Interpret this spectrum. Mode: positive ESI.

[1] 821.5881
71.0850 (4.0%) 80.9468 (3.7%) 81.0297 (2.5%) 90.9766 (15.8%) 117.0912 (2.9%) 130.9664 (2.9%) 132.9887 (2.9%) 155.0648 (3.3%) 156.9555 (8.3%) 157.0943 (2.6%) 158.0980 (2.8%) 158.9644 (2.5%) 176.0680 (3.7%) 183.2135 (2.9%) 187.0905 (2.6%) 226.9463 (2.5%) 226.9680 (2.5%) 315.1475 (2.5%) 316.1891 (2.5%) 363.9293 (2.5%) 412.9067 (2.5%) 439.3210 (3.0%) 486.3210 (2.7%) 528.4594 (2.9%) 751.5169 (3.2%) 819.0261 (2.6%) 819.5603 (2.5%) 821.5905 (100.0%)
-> Small ions: 117.0912 C6H13O2+, 71.0850 C5H11+. Retention time: 1357 s.

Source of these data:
Sample origin: Pseudomonas aeruginosa
Instrument: timsTOF Pro
Preparation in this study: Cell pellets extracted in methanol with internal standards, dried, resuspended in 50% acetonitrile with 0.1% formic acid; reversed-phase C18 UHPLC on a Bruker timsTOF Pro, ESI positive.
Sample: method: reversed-phase C18 LC-MS, ESI positive, timsTOF Pro; extract: methanol; strain: isolate MHH17546; material: bacterial cell pellet; time: grown to OD600 about 2; medium: LB medium
Title: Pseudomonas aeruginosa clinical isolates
